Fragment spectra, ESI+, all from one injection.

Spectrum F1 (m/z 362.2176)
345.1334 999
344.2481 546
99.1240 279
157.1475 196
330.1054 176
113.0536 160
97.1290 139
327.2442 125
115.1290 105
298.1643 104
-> Ion formula C17H32NO7+; adduct and structure open. A better scan would help confirm this. RT = 2.3 min

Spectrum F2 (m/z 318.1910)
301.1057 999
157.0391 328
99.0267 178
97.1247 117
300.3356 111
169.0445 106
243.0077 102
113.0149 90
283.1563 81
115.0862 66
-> Ion formula C15H28NO6+; adduct and structure open. A better scan would help confirm this. Some main peaks are unassigned, so the spectrum may be mixed. RT = 2.5 min

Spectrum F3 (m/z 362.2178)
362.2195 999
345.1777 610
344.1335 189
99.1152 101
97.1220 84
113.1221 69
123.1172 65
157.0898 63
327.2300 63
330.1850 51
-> Ion formula C17H32NO7+; adduct and structure open. A better scan would help confirm this. RT = 2.9 min

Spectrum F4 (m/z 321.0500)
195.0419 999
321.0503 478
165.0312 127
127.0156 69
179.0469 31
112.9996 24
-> Formula candidates: C8H19O9P2+ (score 0.77, explains 95%); C14H15ClNaO5+ (score 0.13, explains 95%). The first would be C8H18O9P2 as [M+H]+. Under C8H19O9P2+: peaks explained: 195.0419 C6H12O5P+, 165.0312 C5H10O4P+, 127.0156 C2H8O4P+. RT = 2.4 min

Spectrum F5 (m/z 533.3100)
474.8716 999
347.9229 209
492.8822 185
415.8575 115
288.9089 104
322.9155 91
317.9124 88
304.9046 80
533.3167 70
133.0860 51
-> Tentative composition C28H46NaO8+. A better scan would help confirm this. Some main peaks are unassigned, so the spectrum may be mixed. RT = 2.1 min

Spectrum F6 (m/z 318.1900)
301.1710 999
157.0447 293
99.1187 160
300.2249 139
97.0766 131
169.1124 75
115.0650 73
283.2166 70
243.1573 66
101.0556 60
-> Ion formula C15H28NO6+; adduct and structure open. A better scan would help confirm this. Some main peaks are unassigned, so the spectrum may be mixed. RT = 2.3 min

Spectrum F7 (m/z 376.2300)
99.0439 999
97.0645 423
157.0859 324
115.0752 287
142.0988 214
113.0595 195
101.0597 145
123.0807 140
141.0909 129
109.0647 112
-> Formula candidates: C16H35NNaO7+ (score 0.75, explains 81%). The first would be C16H35NO7 as [M+Na]+. Under C16H35NNaO7+: fragments: 157.0859 C8H13O3+, 141.0909 C8H13O2+, 123.0807 C8H11O+, 115.0752 C6H11O2+, 113.0595 C6H9O2+, 109.0647 C7H9O+, 101.0597 C5H9O2+, 99.0439 C5H7O2+, 97.0645 C6H9O+. RT = 2.2 min

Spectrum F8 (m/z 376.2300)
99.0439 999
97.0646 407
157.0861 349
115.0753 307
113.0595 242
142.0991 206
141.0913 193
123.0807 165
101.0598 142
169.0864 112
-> Formula candidates: C16H35NNaO7+ (score 0.77, explains 97%). The first would be C16H35NO7 as [M+Na]+. Under C16H35NNaO7+: assigned ions: 169.0864 C9H13O3+, 157.0861 C8H13O3+, 141.0913 C8H13O2+, 123.0807 C8H11O+, 115.0753 C6H11O2+, 113.0595 C6H9O2+, 101.0598 C5H9O2+, 99.0439 C5H7O2+, 97.0646 C6H9O+. RT = 2.1 min

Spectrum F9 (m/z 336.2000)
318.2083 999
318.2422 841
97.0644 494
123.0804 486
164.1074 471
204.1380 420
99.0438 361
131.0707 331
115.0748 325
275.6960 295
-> Small ions: 164.1074 C10H14NO+, 131.0707 C6H11O3+, 123.0804 C8H11O+, 99.0438 C5H7O2+. RT = 2.1 min

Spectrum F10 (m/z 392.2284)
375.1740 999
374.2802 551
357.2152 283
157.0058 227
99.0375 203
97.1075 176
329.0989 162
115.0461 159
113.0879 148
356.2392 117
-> Tentative composition C18H34NO8+. A better scan would help confirm this. Some main peaks are unassigned, so the spectrum may be mixed. RT = 2.2 min

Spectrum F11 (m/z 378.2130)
123.0801 999 C8H11O+
99.0443 956 C5H7O2+
142.0986 917
111.0803 737 C7H11O+
97.0645 683 C6H9O+
230.0350 655
351.7074 597
363.7935 596
132.1751 586
277.1057 586
-> Tentative composition C17H32NO8+. This ion alone may not settle the call. Confidence 0.53. RT = 2.7 min

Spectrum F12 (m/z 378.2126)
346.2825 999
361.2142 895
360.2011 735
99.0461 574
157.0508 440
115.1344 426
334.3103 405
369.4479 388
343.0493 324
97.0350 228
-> Neutral losses: H2O to 360.2011. Small ions: 157.0508 C8H5N4+. RT = 2.3 min

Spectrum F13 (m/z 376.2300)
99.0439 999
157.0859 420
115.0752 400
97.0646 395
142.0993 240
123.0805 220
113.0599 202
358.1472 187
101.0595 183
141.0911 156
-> Formula candidates: C16H35NNaO7+ (score 0.79, explains 88%). The first would be C16H35NO7 as [M+Na]+. Under C16H35NNaO7+: fragment formulas: 157.0859 C8H13O3+, 141.0911 C8H13O2+, 123.0805 C8H11O+, 115.0752 C6H11O2+, 113.0599 C6H9O2+, 101.0595 C5H9O2+, 99.0439 C5H7O2+, 97.0646 C6H9O+. RT = 2.4 min

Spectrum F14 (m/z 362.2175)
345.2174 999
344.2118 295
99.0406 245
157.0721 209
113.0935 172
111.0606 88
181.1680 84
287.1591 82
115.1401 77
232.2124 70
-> Ion formula C17H32NO7+; adduct and structure open. A better scan would help confirm this. RT = 2.5 min

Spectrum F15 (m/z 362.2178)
99.0439 999 C5H7O2+
97.0647 724 C6H9O+
113.0599 525 C6H9O2+
101.0592 359 C5H9O2+
123.0805 344 C8H11O+
115.0754 289 C6H11O2+
111.0802 248 C7H11O+
104.9921 198
204.1804 187
157.0864 162 C8H13O3+
-> Likely formula C17H28O7 ([M+NH4]+, ion C17H32NO7+). Confidence 0.77. RT = 2.8 min

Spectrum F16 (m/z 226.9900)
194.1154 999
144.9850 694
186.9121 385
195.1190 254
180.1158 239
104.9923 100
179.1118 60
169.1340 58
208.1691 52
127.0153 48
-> Reads as inorganic or metal-containing ion. A better scan would help confirm this. Confidence 0.78. RT = 2.7 min

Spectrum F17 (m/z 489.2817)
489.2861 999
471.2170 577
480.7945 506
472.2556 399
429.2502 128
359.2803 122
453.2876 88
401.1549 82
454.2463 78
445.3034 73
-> Neutral losses: NH3 to 472.2556, H2O + NH3 to 454.2463. RT = 2.1 min

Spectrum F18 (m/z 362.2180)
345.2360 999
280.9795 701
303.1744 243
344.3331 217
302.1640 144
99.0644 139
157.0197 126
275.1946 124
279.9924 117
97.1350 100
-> Tentative composition C17H32NO7+. A better scan would help confirm this. RT = 2.7 min

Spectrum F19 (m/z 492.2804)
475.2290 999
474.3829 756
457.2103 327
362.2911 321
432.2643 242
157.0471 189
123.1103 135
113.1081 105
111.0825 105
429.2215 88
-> Ion formula C23H42NO10+; adduct and structure open. A better scan would help confirm this. RT = 2.3 min

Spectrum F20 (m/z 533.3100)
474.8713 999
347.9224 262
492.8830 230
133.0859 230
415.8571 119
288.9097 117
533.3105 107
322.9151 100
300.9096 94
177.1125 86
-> Tentative composition C28H46NaO8+. A better scan would help confirm this. Some main peaks are unassigned, so the spectrum may be mixed. RT = 2.3 min

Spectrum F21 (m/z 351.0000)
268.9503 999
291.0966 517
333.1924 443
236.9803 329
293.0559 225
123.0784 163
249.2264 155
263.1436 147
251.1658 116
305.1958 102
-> Probably not a sample metabolite as such: salt cluster ion, C8H12O8Na5+. A better scan would help confirm this. Confidence 0.83. RT = 2.7 min

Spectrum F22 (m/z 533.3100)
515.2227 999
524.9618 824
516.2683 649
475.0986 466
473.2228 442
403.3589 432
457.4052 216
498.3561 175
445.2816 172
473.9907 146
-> Tentative composition C28H46NaO8+. A better scan would help confirm this. Some main peaks are unassigned, so the spectrum may be mixed. RT = 2.1 min

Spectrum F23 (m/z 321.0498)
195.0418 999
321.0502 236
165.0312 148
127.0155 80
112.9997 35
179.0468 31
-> Formula candidates: C8H19O9P2+ (score 0.88, explains 100%). The first would be C8H18O9P2 as [M+H]+. Under C8H19O9P2+: peaks explained: 195.0418 C6H12O5P+, 165.0312 C5H10O4P+, 127.0155 C2H8O4P+. RT = 2.5 min

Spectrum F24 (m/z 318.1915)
301.1639 999 C15H25O6+ (NH3 lost)
157.1236 339
99.0589 182
169.1179 121
283.0705 103
300.2794 101
318.1930 94 precursor
113.0440 81
243.1766 58
101.1272 53
-> Tentative composition C15H28NO6+. A better scan would help confirm this. Confidence 0.86. RT = 2.0 min

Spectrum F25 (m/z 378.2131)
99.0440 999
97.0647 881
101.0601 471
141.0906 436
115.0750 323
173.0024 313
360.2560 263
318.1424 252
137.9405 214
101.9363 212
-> Small ions: 101.0601 C5H9O2+, 99.0440 C5H7O2+, 97.0647 C6H9O+. Formula candidates: C17H32NO8+ (score 0.29, explains 59%). RT = 2.8 min

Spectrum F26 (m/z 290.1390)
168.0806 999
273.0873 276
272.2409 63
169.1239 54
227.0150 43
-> Formula candidates: C16H20NO4+ (score 0.51, explains 45%). The first would be C16H19NO4 as [M+H]+. RT = 2.7 min

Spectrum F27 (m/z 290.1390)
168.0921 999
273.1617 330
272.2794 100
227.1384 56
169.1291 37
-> Tentative composition C16H20NO4+. A better scan would help confirm this. RT = 2.6 min

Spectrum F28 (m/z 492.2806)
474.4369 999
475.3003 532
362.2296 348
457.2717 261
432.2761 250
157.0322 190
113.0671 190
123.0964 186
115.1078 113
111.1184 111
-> Ion formula C23H42NO10+; adduct and structure open. A better scan would help confirm this. RT = 2.1 min

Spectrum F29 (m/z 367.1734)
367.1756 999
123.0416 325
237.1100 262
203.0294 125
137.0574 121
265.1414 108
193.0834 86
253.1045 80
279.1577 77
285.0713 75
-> Unassigned. RT = 2.7 min

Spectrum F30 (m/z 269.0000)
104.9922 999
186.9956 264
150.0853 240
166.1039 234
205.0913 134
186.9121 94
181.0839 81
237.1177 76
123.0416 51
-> Tentative composition C10H7Cl2N4O+. A better scan would help confirm this. Some main peaks are unassigned, so the spectrum may be mixed. RT = 2.8 min

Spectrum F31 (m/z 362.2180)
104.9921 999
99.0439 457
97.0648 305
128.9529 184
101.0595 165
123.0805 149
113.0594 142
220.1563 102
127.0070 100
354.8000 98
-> Ion formula C17H32NO7+; adduct and structure open. A better scan would help confirm this. RT = 2.7 min

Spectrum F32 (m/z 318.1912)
99.0440 999 C5H7O2+
97.0646 418 C6H9O+
157.0862 383 C8H13O3+
115.0754 322 C6H11O2+
101.0596 138 C5H9O2+
113.0599 116 C6H9O2+
141.0912 92 C8H13O2+
123.0810 87 C8H11O+
318.1886 74 precursor
169.0858 72 C9H13O3+
-> Likely formula C15H24O6 ([M+NH4]+, ion C15H28NO6+). Confidence 0.88. RT = 2.2 min.
Candidates for C15H24O6 [M+NH4]+, with the chance of each: CC=COC1C(C2COC(C)(C)O2)OC2OC(C)(C)OC21, p=0.11; other, p=0.89

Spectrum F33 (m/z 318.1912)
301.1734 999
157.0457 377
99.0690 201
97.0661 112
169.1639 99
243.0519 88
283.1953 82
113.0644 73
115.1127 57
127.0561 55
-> Ion formula C15H28NO6+; adduct and structure open. A better scan would help confirm this. Some main peaks are unassigned, so the spectrum may be mixed. RT = 2.2 min

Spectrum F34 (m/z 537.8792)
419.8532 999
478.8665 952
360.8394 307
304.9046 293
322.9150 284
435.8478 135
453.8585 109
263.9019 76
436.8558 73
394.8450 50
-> Reads as inorganic or metal-containing ion. Confidence 0.80. RT = 2.6 min

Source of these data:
Instrument: LTQ Velos ETD
Method: LC-MS/MS lipidomics positive mode
Run type: pooled QC
Project: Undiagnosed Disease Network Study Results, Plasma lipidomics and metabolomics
